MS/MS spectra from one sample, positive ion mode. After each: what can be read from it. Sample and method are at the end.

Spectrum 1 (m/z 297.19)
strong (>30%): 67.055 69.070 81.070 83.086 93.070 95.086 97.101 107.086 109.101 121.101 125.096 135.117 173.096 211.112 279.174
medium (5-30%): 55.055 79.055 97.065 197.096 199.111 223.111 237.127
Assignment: Low-mass fragments fit 109.101 C8H13+, 107.086 C8H11+, 97.101 C7H13+, 95.086 C7H11+, 93.070 C7H9+, 81.070 C6H9+, 69.070 C5H9+, 67.055 C5H7+. No formula scored well. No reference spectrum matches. RT = 5.0 min

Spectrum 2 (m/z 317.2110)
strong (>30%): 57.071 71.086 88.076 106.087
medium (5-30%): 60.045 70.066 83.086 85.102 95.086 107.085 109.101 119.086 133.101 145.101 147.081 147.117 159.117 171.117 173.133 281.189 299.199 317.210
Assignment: Low-mass fragments fit 159.117 C12H15+, 133.101 C10H13+, 119.086 C9H11+, 106.087 C4H12NO2+, 95.086 C7H11+, 88.076 C4H10NO+, 85.102 C6H13+, 71.086 C5H11+. No formula scored well. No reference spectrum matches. RT = 5.0 min

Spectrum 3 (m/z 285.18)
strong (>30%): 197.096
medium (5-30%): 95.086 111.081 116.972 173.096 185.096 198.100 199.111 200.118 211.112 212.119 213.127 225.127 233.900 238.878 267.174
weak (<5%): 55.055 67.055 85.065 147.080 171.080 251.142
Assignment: Low-mass fragments fit 111.081 C7H11O+, 95.086 C7H11+. No formula scored well. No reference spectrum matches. RT = 5.0 min

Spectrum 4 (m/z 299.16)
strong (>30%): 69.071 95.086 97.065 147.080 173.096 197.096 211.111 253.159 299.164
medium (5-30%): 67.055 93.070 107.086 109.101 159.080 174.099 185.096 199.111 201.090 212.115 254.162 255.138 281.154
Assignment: Low-mass fragments fit 159.080 C11H11O+, 147.080 C10H11O+, 109.101 C8H13+, 107.086 C8H11+, 97.065 C6H9O+, 95.086 C7H11+, 93.070 C7H9+, 67.055 C5H7+. No formula scored well. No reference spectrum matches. RT = 5.0 min

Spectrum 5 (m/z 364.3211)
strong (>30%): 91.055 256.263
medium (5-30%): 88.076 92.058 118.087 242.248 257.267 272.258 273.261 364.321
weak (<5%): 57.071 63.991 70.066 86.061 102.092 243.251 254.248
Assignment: Low-mass fragments fit 118.087 C5H12NO2+, 91.055 C7H7+, 88.076 C4H10NO+. Often a marker: 91.055 (benzyl or tropylium); isomers are possible. No formula scored well. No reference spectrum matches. RT = 5.0 min

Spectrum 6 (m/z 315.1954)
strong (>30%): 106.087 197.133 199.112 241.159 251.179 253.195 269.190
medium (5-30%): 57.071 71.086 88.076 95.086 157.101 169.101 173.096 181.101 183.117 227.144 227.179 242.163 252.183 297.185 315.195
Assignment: Low-mass fragments fit 169.101 C13H13+, 157.101 C12H13+, 106.087 C4H12NO2+, 95.086 C7H11+, 88.076 C4H10NO+. No formula scored well. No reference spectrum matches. RT = 5.0 min

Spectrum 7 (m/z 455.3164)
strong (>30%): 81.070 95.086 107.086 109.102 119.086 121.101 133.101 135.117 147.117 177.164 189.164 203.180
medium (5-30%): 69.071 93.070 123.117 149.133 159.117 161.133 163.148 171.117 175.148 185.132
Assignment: Low-mass fragments fit 147.117 C11H15+, 135.117 C10H15+, 133.101 C10H13+, 119.086 C9H11+, 109.102 C8H13+, 107.086 C8H11+, 95.086 C7H11+, 81.070 C6H9+. No formula scored well. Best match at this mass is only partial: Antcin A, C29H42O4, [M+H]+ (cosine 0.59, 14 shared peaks). RT = 5.0 min

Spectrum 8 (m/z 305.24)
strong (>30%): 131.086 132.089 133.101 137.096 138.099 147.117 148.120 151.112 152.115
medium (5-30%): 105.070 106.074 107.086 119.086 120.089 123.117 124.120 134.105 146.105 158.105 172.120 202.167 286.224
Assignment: Low-mass fragments fit 105.070 C8H9+. No formula scored well. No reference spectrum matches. RT = 5.1 min

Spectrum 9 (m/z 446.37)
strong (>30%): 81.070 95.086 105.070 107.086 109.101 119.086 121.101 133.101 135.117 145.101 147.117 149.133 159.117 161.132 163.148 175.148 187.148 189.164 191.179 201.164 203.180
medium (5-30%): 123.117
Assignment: Composition C29H49O3+; not identified further. What was isolated is the M+1 isotope of that ion. (p = 0.98). RT = 5.1 min

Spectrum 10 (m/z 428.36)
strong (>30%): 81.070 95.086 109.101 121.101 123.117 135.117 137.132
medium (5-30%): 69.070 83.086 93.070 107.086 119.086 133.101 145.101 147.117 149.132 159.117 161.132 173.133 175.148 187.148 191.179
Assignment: Best ion formula, uncertain: C29H47O2+. What was isolated is the M+1 isotope of that ion. (p = 0.84). RT = 5.1 min

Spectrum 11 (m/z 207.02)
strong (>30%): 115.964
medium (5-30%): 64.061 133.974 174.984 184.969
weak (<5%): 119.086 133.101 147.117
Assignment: Likely inorganic or metal-containing ion. (p = 0.80). RT = 5.1 min

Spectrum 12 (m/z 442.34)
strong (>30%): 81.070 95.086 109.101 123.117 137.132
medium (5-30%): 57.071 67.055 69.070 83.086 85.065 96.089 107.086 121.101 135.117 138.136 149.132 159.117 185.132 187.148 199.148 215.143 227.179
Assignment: Composition C29H45O3+; not identified further. What was isolated is the M+1 isotope of that ion. (p = 0.97). RT = 5.2 min

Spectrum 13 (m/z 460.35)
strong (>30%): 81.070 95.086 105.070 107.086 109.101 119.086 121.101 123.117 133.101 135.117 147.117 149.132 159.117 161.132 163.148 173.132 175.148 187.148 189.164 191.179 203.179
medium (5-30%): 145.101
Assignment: C29H47O4+; most likely C29H46O4 as [M+H]+. No structure assigned. Class: Prenol lipids. What was isolated is the M+1 isotope of that ion. (p = 0.89). RT = 5.2 min

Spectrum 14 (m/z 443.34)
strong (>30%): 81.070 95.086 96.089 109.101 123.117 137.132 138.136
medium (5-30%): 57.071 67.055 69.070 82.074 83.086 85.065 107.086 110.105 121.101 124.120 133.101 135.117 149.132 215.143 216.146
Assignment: Low-mass fragments fit 137.132 C10H17+, 135.117 C10H15+, 123.117 C9H15+, 109.101 C8H13+, 95.086 C7H11+, 83.086 C6H11+, 81.070 C6H9+, 69.070 C5H9+. No formula scored well. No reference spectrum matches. RT = 5.2 min

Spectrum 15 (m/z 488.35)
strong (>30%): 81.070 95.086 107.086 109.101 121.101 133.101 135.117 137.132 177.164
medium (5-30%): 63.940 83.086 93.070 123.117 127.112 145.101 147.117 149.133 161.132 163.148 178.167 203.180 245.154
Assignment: Low-mass fragments fit 137.132 C10H17+, 135.117 C10H15+, 133.101 C10H13+, 109.101 C8H13+, 107.086 C8H11+, 95.086 C7H11+, 93.070 C7H9+, 81.070 C6H9+. No formula scored well. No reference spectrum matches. RT = 5.2 min

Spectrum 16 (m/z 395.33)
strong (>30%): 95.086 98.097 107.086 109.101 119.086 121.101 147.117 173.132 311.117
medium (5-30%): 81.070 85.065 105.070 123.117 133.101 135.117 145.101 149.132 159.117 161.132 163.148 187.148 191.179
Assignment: Low-mass fragments fit 173.132 C13H17+, 147.117 C11H15+, 133.101 C10H13+, 119.086 C9H11+, 109.101 C8H13+, 107.086 C8H11+, 98.097 C6H12N+, 95.086 C7H11+. No formula scored well. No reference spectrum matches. RT = 5.2 min

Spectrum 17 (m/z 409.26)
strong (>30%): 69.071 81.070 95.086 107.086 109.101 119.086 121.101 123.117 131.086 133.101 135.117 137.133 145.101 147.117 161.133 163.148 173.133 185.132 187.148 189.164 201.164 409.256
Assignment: Low-mass fragments fit 137.133 C10H17+, 135.117 C10H15+, 131.086 C10H11+, 123.117 C9H15+, 109.101 C8H13+, 107.086 C8H11+, 95.086 C7H11+, 81.070 C6H9+. No formula scored well. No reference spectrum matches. RT = 5.2 min

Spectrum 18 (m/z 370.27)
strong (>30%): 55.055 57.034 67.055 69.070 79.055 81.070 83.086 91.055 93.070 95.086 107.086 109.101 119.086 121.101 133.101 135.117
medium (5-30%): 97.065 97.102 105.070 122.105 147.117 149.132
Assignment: Low-mass fragments fit 135.117 C10H15+, 107.086 C8H11+, 95.086 C7H11+, 93.070 C7H9+, 83.086 C6H11+, 81.070 C6H9+, 69.070 C5H9+, 67.055 C5H7+. No formula scored well. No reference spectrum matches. RT = 5.2 min

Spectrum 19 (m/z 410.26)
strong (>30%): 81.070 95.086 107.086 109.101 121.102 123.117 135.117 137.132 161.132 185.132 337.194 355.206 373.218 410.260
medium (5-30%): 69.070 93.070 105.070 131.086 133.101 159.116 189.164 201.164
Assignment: Low-mass fragments fit 137.132 C10H17+, 135.117 C10H15+, 131.086 C10H11+, 123.117 C9H15+, 109.101 C8H13+, 107.086 C8H11+, 95.086 C7H11+, 81.070 C6H9+. No formula scored well. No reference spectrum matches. RT = 5.2 min

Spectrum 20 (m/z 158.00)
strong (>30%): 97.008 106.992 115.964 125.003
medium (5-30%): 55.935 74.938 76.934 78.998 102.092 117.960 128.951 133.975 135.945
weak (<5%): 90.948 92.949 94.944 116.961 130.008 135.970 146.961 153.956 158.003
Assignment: Likely inorganic or metal-containing ion. This scan alone may not settle the call. (p = 0.78). RT = 5.2 min

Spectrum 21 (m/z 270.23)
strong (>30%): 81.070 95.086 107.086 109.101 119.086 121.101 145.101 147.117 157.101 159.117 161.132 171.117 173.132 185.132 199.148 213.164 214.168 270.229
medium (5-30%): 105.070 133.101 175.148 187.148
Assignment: No formula scored well. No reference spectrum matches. RT = 5.3 min

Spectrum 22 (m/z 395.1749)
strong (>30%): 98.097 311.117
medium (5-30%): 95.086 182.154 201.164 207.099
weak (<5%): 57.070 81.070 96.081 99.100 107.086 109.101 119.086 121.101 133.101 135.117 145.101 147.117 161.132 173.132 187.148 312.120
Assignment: Low-mass fragments fit 98.097 C6H12N+, 95.086 C7H11+. No formula scored well. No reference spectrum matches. RT = 5.3 min

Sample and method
Species: Euphorbiaceae
Mass spectrometer: Q-Exactive Plus
Preparation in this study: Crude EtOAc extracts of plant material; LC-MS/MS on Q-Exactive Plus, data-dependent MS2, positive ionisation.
Extract: ethyl acetate
Method: Q-Exactive Plus, ddMS2, positive mode
Setting: New Caledonia
Material: plant crude extract
Project: New Caledonian Euphorbiaceae part2
